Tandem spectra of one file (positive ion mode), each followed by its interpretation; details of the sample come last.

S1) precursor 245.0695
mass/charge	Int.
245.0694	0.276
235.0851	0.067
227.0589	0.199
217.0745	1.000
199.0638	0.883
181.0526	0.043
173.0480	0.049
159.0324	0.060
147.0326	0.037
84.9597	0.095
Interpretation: Reads as metal adduct ion. Retention time: 0.9 min.

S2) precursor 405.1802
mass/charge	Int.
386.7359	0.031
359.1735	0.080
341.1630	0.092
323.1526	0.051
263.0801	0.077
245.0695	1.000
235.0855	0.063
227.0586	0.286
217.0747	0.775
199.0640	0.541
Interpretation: Ranked ion formulas (unconfirmed): C16H29N4O6S+ (88% of fragment height); C15H35O8P2+ (88% of fragment height). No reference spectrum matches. Retention time: 0.9 min.

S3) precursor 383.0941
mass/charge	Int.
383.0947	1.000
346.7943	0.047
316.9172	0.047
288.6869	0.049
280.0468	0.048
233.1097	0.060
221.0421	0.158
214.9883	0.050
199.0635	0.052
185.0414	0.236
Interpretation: The ion is C15H20NaO10+. Retention time: 0.9 min.

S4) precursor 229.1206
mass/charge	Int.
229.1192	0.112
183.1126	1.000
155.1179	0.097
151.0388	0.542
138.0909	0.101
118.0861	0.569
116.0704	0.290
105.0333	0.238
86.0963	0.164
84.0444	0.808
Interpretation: Small ions: 86.0963 C5H12N+. Often a marker: 86.0963 (leucine or isoleucine immonium); isomers are possible. No confident formula. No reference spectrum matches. Retention time: 0.9 min.

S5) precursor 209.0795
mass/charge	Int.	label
209.0794	1.000	C11H13O4+ (precursor)
177.0546	0.510	C10H9O3+ loss of CH4O
151.1115	0.764
151.0755	0.493	C9H11O2+ loss of C2H2O2
149.0962	0.511
123.0802	0.692	C8H11O+ loss of C3H2O3
109.0646	0.473	C7H9O+
107.0854	0.320	C8H11+
99.0439	0.390	C5H7O2+
93.0698	0.307	C7H9+
Interpretation: C11H13O4+; most likely C11H12O4 as [M+H]+. No structure assigned. This scan alone may not settle the call. Retention time: 1.0 min.

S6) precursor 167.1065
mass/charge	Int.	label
167.1063	0.991	C10H15O2+ (precursor)
149.0959	0.569	C10H13O+ loss of H2O
149.0596	0.985
125.0959	0.483	C8H13O+ loss of C2H2O
125.0595	0.312	C7H9O2+ loss of C3H6
121.1010	0.322	C9H13+ loss of CH2O2
121.0646	0.365	C8H9O+ loss of C2H6O
109.0647	1.000	C7H9O+ loss of C3H6O
107.0854	0.729	C8H11+ loss of C2H4O2
93.0698	0.315	C7H9+ loss of C3H6O2
Interpretation: C10H15O2+; most likely C10H14O2 as [M+H]+. No structure assigned. Retention time: 1.1 min.

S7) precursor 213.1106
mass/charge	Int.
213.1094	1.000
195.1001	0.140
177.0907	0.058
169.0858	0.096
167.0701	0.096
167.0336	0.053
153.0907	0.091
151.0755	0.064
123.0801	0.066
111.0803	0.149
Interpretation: Neutral losses: H2O to 195.1001, 2 H2O to 177.0907, C2H4O2 to 153.0907. Small ions: 151.0755 C9H11O2+, 123.0801 C8H11O+, 111.0803 C7H11O+. No confident formula. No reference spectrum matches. Retention time: 1.2 min.

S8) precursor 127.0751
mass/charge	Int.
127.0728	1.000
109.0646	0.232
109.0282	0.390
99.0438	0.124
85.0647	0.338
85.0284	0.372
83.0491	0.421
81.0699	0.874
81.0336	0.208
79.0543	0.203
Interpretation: Neutral losses: H2O to 109.0646, C2H2O to 85.0647, C3H6 to 85.0284, CH2O2 to 81.0699. Small ions: 109.0646 C7H9O+, 99.0438 C5H7O2+, 85.0647 C5H9O+, 85.0284 C4H5O2+, 83.0491 C5H7O+, 81.0699 C6H9+, 81.0336 C5H5O+, 79.0543 C6H7+. No confident formula. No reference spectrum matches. Retention time: 1.3 min.

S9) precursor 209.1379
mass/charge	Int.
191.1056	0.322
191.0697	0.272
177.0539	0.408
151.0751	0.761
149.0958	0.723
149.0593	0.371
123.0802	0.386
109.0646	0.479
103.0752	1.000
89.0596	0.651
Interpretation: Tentatively COCCOCCOCCOCCO or a related isomer (C9H20O5, [M+H]+). Retention time: 1.3 min.

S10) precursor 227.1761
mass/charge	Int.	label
227.1750	0.355	C12H23N2O2+ (precursor)
209.1646	0.259	C12H21N2O+ loss of H2O
181.0493	0.054
167.0701	0.026
155.0699	0.030
100.1119	1.000	C6H14N+
83.0853	0.040
Interpretation: Tentatively 1,8-diazacyclotetradecane-2,7-dione, O=C1CCCCC(=O)NCCCCCCN1 (C12H22N2O2, [M+H]+). Retention time: 1.3 min.
Structure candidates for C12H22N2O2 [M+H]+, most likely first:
  1,8-diazacyclotetradecane-2,7-dione, O=C1CCCCC(=O)NCCCCCCN1 63%
  something else 37%

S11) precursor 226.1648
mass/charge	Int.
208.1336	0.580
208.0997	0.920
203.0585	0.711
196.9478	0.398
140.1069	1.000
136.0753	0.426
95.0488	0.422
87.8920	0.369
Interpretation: The ion is C9H24NO5+. This ion alone may not settle the call. Retention time: 1.4 min.

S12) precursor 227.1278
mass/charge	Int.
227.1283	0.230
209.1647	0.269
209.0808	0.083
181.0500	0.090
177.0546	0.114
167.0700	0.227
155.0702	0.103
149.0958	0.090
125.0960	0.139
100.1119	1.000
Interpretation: C12H19O4+; most likely C12H18O4 as [M+H]+. No structure assigned. Retention time: 1.4 min.

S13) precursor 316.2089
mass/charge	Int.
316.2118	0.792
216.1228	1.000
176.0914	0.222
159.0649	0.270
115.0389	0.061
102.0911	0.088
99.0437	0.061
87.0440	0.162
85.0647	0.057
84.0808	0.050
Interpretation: Small ions: 115.0389 C5H7O3+, 102.0911 C5H12NO+, 99.0437 C5H7O2+, 87.0440 C4H7O2+, 85.0647 C5H9O+, 84.0808 C5H10N+. No confident formula. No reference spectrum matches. Retention time: 1.4 min.

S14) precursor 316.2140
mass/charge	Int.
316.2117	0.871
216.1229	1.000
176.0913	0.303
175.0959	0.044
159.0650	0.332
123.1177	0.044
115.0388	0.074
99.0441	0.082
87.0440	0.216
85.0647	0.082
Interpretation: Small ions: 115.0388 C5H7O3+, 99.0441 C5H7O2+, 87.0440 C4H7O2+, 85.0647 C5H9O+. No confident formula. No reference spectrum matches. Retention time: 1.5 min.

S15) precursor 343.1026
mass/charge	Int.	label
325.0912	0.127	C15H17O8+ loss of H2O
199.0596	0.028
181.0492	1.000	C9H9O4+
155.0698	0.058	C8H11O3+
140.0467	0.081
109.0282	0.036
99.0438	0.029
88.9836	0.022
85.0285	0.037
81.0336	0.130	C5H5O+
Interpretation: Tentatively COc1cc(C(=O)OCC2OC(O)C(O)C(O)C2O)cc(OC)c1O or a related isomer (C15H20O10, [M+H-H2O]+). Class: Tannins. Retention time: 1.5 min.
Structure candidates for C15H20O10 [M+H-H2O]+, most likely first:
  COc1cc(C(=O)OCC2OC(O)C(O)C(O)C2O)cc(OC)c1O 59%
  Benzoic acid + 1O, 2MeO, O-Hex, COc1cc(C(=O)OC2OC(CO)C(O)C(O)C2O)cc(OC)c1O 5%
  something else 36%

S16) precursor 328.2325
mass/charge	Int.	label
328.2327	0.059	C14H34NO7+ (precursor)
285.3126	0.022
283.1743	0.843	C12H27O7+ loss of C2H7N
231.8662	0.023
224.2652	0.021
195.1219	0.042	C8H19O5+
177.1118	0.195	C8H17O4+
133.0856	0.614	C6H13O3+
129.8507	0.023
89.0596	1.000	C4H9O2+
Interpretation: Tentatively CCOCCOCCOCCOCCOCCOCCO (C14H30O7, [M+NH4]+). Class: Organooxygen compounds. Retention time: 1.6 min.
Structure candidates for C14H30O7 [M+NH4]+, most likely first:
  CCOCCOCCOCCOCCOCCOCCO 63%
  something else 37%

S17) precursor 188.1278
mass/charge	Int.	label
188.1280	0.152	C9H18NO3+ (precursor)
170.0598	0.078
156.0372	0.156
142.1224	0.986	C8H16NO+ loss of CH2O2
129.0905	0.728	C7H13O2+ loss of C2H5NO
128.1070	0.181	C7H14NO+ loss of C2H4O2
128.0422	0.123
115.1115	1.000	C7H15O+ loss of C2H3NO2
99.0802	0.930	C6H11O+ loss of C3H7NO2
97.1010	0.451	C7H13+ loss of C2H5NO3
Interpretation: Tentatively 2-amino-4-oxononanoic acid, CCCCCC(=O)CC(N)C(=O)O (C9H17NO3, [M+H]+). Class: Carboxylic acids and derivatives. Retention time: 1.7 min.
Structure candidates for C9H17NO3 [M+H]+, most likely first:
  2-amino-4-oxononanoic acid, CCCCCC(=O)CC(N)C(=O)O 52%
  something else 48%

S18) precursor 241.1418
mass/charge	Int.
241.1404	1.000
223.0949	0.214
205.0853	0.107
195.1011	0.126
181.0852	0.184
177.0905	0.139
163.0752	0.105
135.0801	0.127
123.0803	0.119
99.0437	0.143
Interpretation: Neutral losses: C2H6O to 195.1011. Small ions: 135.0801 C9H11O+, 123.0803 C8H11O+, 99.0437 C5H7O2+. No confident formula. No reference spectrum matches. Retention time: 1.7 min.

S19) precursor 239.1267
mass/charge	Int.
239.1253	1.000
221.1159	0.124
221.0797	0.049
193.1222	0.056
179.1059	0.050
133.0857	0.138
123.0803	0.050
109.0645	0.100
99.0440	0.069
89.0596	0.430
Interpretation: Neutral losses: H2O to 221.1159, CH2O2 to 193.1222, C2H4O2 to 179.1059. Ranked ion formulas (unconfirmed): C13H19O4+ (72% of fragment height). The first would be C13H18O4 as [M+H]+. Under C13H19O4+: assigned ions: 193.1222 C12H17O2+, 179.1059 C11H15O2+, 133.0857 C6H13O3+, 123.0803 C8H11O+, 109.0645 C7H9O+, 99.0440 C5H7O2+, 89.0596 C4H9O2+. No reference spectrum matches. Retention time: 1.8 min.

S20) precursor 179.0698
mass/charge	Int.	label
179.0698	0.237	C10H11O3+ (precursor)
161.0952	0.118
161.0795	0.127
161.0593	0.139	C10H9O2+ loss of H2O
151.1113	0.148
147.0438	1.000	C9H7O2+ loss of CH4O
137.0958	0.128
133.1011	0.279
119.0855	0.172
119.0490	0.420	C8H7O+ loss of C2H4O2
Interpretation: Tentatively Methyl 4-hydroxycinnamate, COC(=O)C=Cc1ccc(O)cc1 or a related isomer (C10H10O3, [M+H]+). Retention time: 1.9 min.
Structure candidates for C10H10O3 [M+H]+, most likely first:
  Methyl 4-hydroxycinnamate, COC(=O)C=Cc1ccc(O)cc1 34%
  Coniferyl aldehyde, COc1cc(C=CC=O)ccc1O 7%
  something else 59%

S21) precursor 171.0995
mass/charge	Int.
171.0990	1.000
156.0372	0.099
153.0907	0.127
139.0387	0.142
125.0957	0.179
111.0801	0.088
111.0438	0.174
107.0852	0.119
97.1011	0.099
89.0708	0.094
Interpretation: Small ions: 125.0957 C8H13O+, 111.0801 C7H11O+, 111.0438 C6H7O2+, 107.0852 C8H11+, 97.1011 C7H13+. No confident formula. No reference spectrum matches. Retention time: 1.9 min.

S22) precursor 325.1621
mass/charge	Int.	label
325.1617	1.000	C15H26NaO6+ (precursor)
307.1512	0.172	C15H24NaO5+ loss of H2O
265.1421	0.026	C15H21O4+ loss of H5NaO2
182.0565	0.014
181.0497	0.018
156.2005	0.011
Interpretation: Best ion formula, uncertain: C15H26NaO6+. Retention time: 1.9 min.

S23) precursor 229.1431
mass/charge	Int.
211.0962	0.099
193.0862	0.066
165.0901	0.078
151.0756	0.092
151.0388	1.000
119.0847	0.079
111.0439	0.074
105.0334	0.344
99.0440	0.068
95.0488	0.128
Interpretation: The ion is C12H21O4+. This scan alone may not settle the call. Some main peaks are unassigned, so the spectrum may be mixed. Retention time: 2.0 min.

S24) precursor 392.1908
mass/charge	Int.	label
213.1116	0.919	C11H17O4+
195.1009	0.481	C11H15O3+
168.8734	0.043
167.0700	1.000	C9H11O3+
163.0752	0.572	C10H11O2+
149.0235	0.077	C8H5O3+
135.0800	0.096	C9H11O+
107.0490	0.171	C7H7O+
85.9465	0.039
Interpretation: Tentatively Dihydrosyringin, COc1cc(CCCO)cc(OC)c1OC1OC(CO)C(O)C(O)C1O or a related isomer (C17H26O9, [M+NH4]+). Class: Organooxygen compounds. Retention time: 2.1 min.
Structure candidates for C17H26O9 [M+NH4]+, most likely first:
  Dihydrosyringin, COc1cc(CCCO)cc(OC)c1OC1OC(CO)C(O)C(O)C1O 61%
  something else 39%

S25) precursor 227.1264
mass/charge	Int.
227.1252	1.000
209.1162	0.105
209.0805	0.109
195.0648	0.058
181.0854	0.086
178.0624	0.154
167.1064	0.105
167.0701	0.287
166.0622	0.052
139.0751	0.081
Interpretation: Neutral losses: H2O to 209.1162, C2H6O to 181.0854, C2H4O2 to 167.1064. No confident formula. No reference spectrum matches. Retention time: 2.1 min.

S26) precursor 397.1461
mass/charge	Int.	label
397.1458	1.000	C17H26NaO9+ (precursor)
367.1365	0.009	C16H24NaO8+ loss of CH2O
366.1298	0.009
345.2579	0.006
235.0938	0.131	C11H16NaO4+
234.0858	0.133	C11H15NaO4+•
219.0619	0.017	C10H12NaO4+
185.0419	0.038	C6H10NaO5+
115.8603	0.005
Interpretation: Tentatively Dihydrosyringin, COc1cc(CCCO)cc(OC)c1OC1OC(CO)C(O)C(O)C1O or a related isomer (C17H26O9, [M+Na]+). Class: Organooxygen compounds. Retention time: 2.1 min.
Structure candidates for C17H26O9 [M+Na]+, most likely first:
  Dihydrosyringin, COc1cc(CCCO)cc(OC)c1OC1OC(CO)C(O)C(O)C1O 54%
  something else 46%

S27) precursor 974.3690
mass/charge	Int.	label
281.1007	0.151	C14H17O6+
263.0909	0.112	C14H15O5+
251.0910	0.083	C13H15O5+
227.0912	0.159	C11H15O5+
209.0808	0.228	C11H13O4+
197.0801	0.077	C10H13O4+
194.0575	0.110	C10H10O4+•
185.0806	1.000	C9H13O4+
167.0697	0.079	C9H11O3+
153.0541	0.150	C8H9O3+
Interpretation: Best ion formula, uncertain: C40H64NO26+. Retention time: 2.1 min.

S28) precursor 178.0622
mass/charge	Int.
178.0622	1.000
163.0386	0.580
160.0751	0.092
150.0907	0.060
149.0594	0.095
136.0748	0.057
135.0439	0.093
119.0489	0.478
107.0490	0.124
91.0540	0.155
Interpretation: Reads as calcium adduct ion (CaC4H14N2O3+). Retention time: 2.2 min.

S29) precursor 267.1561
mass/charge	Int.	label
267.1559	1.000	C13H24NaO4+ (precursor)
249.1468	0.380
209.1169	0.504
191.1062	0.249
189.1269	0.233	C13H17O+ loss of H7NaO3
167.1064	0.210	C10H15O2+
149.0959	0.204	C10H13O+
125.0595	0.206	C7H9O2+
111.0801	0.222	C7H11O+
99.0440	0.252	C5H7O2+
Interpretation: Best ion formula, uncertain: C13H24NaO4+. The call may need more than this one scan. Retention time: 2.3 min.
Structure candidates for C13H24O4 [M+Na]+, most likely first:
  Brassylic acid, O=C(O)CCCCCCCCCCCC(=O)O 26%
  CC(C)C(O)C1(C)CCC(C(=O)O)C(C)(C)O1 4%
  something else 70%

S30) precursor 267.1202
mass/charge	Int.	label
267.1199	1.000	C12H20NaO5+ (precursor)
249.1472	0.119
209.1169	0.155	C12H17O3+ loss of H3NaO2
191.1062	0.093	C12H15O2+ loss of H5NaO3
189.1273	0.072
167.1061	0.061	C10H15O2+
149.0958	0.072	C10H13O+
125.0594	0.066	C7H9O2+
123.0802	0.073	C8H11O+
99.0440	0.087	C5H7O2+
Interpretation: C12H20NaO5+; most likely C12H20O5 as [M+Na]+. No structure assigned. Retention time: 2.3 min.

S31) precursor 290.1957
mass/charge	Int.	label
290.1993	0.260
275.1151	0.273
274.1072	0.621
272.1888	0.178
244.2532	0.152
230.1384	0.154	C11H20NO4+ loss of C3H8O
198.1474	0.155
176.0543	0.179	C6H10NO5+
146.0812	0.142	C6H12NO3+
130.0498	1.000	C5H8NO3+
Interpretation: Best ion formula, uncertain: C14H28NO5+. Retention time: 2.3 min.

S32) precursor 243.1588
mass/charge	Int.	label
217.0743	0.084
199.0642	0.124
187.0962	0.121	C9H15O4+ loss of C4H8
151.0752	0.281
141.0909	0.130	C8H13O2+
123.0802	1.000	C8H11O+
105.0697	0.214	C8H9+
95.0854	0.392	C7H11+
81.0699	0.229	C6H9+
79.0543	0.151	C6H7+
Interpretation: C13H23O4+; most likely C13H22O4 as [M+H]+. No structure assigned. Retention time: 2.4 min.

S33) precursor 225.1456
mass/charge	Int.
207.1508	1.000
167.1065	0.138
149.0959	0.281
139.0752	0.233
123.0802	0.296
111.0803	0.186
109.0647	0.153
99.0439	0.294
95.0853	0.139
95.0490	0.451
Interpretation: Small ions: 149.0959 C10H13O+. No confident formula. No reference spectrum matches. Retention time: 2.4 min.

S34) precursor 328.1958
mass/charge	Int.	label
311.1708	0.053	C13H27O8+ loss of NH3
297.1120	0.177
283.1745	0.352	C12H27O7+ loss of CH3NO
282.0880	0.060
265.0851	0.187
237.0907	0.064
177.1112	0.079	C8H17O4+ (*CCOCCOCCOCCO)
133.0857	0.515	C6H13O3+ (*CCOCCOCCO)
103.0751	0.045	C5H11O2+
89.0596	1.000	C4H9O2+ (*CCOCCO)
Interpretation: [M+NH4]+ of C13H26O8, probably O=COCCOCCOCCOCCOCCOCCO. Class: Carboxylic acids and derivatives. Retention time: 2.4 min.
Structure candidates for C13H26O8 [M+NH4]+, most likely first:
  O=COCCOCCOCCOCCOCCOCCO 71%
  something else 29%

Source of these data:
Source given for the study: Homo sapiens
Acquired on: Q Exactive
Setting: house
Material: surface swab
Extract: ethanol
Title: Homechem LCMS data
Repository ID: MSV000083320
